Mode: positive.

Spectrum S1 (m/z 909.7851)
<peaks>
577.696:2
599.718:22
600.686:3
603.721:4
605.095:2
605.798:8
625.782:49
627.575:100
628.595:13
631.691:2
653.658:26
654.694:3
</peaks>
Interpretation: Ion formula C57H106NaO6+; adduct and structure open. A better scan would help confirm this. Retention time: 28.8 min.

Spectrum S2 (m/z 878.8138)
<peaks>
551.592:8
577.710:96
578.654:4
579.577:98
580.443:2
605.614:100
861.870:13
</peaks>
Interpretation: Ion formula probably C55H108NO6+. A better scan would help confirm this. Retention time: 28.8 min.

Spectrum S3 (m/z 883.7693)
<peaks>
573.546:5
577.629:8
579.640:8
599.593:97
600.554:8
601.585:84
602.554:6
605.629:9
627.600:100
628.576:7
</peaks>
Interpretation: Ion formula C55H104NaO6+; adduct and structure open. A better scan would help confirm this. Retention time: 28.8 min.

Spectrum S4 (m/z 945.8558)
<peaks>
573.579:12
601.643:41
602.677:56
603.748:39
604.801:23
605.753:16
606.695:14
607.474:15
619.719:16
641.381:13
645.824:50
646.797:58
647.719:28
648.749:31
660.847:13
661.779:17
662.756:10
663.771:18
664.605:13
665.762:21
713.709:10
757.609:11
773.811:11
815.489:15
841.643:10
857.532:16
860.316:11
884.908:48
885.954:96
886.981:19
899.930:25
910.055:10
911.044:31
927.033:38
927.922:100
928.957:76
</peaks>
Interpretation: Ion formula probably C59H113N2O6+. Another ion of the same compound would help confirm this. Retention time: 28.8 min.

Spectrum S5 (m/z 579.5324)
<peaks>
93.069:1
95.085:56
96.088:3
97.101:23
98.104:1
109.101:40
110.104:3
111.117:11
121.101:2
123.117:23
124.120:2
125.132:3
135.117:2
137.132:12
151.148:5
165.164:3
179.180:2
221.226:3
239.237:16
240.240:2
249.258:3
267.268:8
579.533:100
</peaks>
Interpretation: Main product ions: 123.117 C9H15+, 109.101 C8H13+, 97.101 C7H13+, 95.085 C7H11+. Ion formula probably C37H71O4+. Retention time: 28.9 min.

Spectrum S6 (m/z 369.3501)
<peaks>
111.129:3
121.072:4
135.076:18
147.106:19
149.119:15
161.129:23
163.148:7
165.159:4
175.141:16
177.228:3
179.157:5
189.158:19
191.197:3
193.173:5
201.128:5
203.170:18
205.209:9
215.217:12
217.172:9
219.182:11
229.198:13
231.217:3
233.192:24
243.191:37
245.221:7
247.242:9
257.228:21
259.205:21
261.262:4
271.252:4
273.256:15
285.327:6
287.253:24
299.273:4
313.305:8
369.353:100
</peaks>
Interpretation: Low-mass fragments fit 163.148 C12H19+, 161.129 C7H17N2O2+. Formula: undetermined. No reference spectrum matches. Retention time: 28.9 min.

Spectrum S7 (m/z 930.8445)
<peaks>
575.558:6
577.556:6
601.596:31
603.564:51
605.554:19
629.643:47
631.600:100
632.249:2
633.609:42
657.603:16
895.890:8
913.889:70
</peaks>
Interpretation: Fragments: 657.603 C40H81O6+, 631.600 C42H79O3+. Ion formula probably C59H112NO6+. Retention time: 28.9 min.

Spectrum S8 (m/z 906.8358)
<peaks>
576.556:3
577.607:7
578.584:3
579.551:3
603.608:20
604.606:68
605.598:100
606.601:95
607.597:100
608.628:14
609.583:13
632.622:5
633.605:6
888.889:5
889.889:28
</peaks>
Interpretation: Ion formula C57H110NO6+; adduct and structure open. What was isolated is the M+2 isotope of that ion. Retention time: 28.9 min.

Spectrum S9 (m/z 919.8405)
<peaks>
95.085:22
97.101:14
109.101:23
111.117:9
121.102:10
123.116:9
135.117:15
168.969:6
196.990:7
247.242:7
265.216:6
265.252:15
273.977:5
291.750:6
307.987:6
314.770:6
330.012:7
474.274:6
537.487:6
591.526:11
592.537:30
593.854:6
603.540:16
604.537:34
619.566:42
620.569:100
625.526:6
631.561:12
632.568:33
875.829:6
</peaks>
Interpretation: Ion formula C57H111N2O6+; adduct and structure open. Another ion of the same compound would help confirm this. Retention time: 29.0 min.

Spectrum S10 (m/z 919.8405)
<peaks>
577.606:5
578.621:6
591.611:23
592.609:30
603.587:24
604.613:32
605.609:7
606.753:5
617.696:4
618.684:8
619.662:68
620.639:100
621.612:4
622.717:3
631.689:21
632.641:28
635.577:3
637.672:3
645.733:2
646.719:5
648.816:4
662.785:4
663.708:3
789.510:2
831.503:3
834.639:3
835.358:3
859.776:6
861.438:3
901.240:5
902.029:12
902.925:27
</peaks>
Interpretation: Ion formula probably C57H111N2O6+. Another ion of the same compound would help confirm this. Retention time: 29.0 min.

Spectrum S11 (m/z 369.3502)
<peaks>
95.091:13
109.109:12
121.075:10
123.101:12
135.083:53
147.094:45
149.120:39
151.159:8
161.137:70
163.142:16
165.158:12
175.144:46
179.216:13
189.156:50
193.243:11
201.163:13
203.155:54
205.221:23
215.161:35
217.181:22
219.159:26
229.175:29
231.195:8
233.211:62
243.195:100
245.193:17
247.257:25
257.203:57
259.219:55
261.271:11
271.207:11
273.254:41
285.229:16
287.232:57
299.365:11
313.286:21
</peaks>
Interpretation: Low-mass fragments fit 121.075 C7H9N2+. Formula: undetermined. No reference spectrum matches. Retention time: 29.0 min.

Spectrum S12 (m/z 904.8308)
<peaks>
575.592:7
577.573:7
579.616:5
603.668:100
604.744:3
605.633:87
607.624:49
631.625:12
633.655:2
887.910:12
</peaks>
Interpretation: Ion formula C57H110NO6+; adduct and structure open. A better scan would help confirm this. Retention time: 29.1 min.

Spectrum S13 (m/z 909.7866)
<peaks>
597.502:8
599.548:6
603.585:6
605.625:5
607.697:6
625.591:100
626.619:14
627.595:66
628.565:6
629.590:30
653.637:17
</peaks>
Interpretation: Likely formula C57H106O6 ([M+Na]+, ion C57H106NaO6+). Likely class: Glycerolipids. A better scan would help confirm this. Retention time: 29.1 min.

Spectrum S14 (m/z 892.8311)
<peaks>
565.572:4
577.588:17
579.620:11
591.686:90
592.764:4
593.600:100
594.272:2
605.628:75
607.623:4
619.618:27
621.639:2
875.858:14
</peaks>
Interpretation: Ion formula probably C56H110NO6+. A better scan would help confirm this. Retention time: 29.2 min.

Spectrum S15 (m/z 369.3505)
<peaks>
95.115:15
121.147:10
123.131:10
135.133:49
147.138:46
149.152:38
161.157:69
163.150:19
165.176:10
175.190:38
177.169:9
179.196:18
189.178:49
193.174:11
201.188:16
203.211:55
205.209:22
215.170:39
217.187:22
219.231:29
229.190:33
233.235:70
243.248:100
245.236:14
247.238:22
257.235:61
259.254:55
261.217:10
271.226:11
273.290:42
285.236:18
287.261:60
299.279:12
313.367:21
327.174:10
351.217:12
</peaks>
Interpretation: Ion formula probably C27H45+. A better scan would help confirm this. Some main peaks are unassigned, so the spectrum may be mixed. Retention time: 29.2 min.

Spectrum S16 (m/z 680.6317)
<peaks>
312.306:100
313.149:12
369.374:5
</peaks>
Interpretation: Ion formula probably C46H82NO2+. A better scan would help confirm this. Some main peaks are unassigned, so the spectrum may be mixed. Retention time: 29.3 min.

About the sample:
Sample origin: Homo sapiens
MS platform: LTQ Velos ETD
Sample: clinical group: reference population, no known metabolic disease; material: blood plasma; method: LC-MS/MS lipidomics positive mode
Project: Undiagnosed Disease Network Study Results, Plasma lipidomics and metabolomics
